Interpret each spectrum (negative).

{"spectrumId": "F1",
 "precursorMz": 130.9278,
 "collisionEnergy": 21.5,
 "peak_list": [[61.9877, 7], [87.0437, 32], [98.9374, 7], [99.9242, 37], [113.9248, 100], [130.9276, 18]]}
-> Reads as inorganic or metal-containing ion. Confidence 0.80. RT 460 s.

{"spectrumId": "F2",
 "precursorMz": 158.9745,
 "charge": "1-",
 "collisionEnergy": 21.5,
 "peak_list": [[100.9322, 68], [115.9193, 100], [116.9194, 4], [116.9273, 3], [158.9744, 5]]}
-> Reads as inorganic or metal-containing ion. Confidence 0.80. RT 461 s.

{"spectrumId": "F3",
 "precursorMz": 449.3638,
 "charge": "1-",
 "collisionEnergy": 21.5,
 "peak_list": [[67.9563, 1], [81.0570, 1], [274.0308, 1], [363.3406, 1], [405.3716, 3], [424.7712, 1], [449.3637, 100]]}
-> Tentative composition C28H49O4-. RT 461 s.

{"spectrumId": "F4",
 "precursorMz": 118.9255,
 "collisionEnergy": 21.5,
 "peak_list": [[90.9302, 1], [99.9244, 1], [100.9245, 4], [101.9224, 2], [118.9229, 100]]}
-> Reads as inorganic or metal-containing ion. Confidence 0.80. RT 461 s.

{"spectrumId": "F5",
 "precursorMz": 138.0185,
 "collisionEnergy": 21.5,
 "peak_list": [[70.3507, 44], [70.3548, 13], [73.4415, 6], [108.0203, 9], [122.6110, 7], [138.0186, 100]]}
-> Reads as inorganic or metal-containing ion. A better scan would help confirm this. Confidence 0.78. RT 462 s.

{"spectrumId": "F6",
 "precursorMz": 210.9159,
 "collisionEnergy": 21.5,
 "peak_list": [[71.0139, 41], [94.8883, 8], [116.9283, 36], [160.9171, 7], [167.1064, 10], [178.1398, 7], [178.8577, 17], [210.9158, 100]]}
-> Reads as inorganic or metal-containing ion. A better scan would help confirm this. Confidence 0.78. RT 462 s.

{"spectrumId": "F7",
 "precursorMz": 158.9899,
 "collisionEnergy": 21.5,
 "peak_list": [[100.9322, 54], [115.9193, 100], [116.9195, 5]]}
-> Reads as inorganic or metal-containing ion. Confidence 0.80. The spectrum may be mixed. RT 462 s.

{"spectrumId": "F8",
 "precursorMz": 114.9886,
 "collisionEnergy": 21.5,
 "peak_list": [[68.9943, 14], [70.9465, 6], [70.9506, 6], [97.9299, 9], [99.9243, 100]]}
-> Reads as inorganic or metal-containing ion. A better scan would help confirm this. Confidence 0.73. The spectrum may be mixed. RT 462 s.

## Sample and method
Sample origin: Solanum lycopersicum
Instrument: Thermo Q Exactive Plus Orbitrap
Study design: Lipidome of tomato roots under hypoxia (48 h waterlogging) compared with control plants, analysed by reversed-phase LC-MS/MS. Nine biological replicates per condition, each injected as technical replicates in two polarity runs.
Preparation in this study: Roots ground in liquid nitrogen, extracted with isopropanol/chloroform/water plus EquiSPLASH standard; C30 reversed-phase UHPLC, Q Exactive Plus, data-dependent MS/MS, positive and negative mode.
Treatment: hypoxia (48 h waterlogging)
Extract: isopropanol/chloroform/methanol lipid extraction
Strain: Moneymaker
Material: roots
Method: C30 reversed phase, negative mode
Data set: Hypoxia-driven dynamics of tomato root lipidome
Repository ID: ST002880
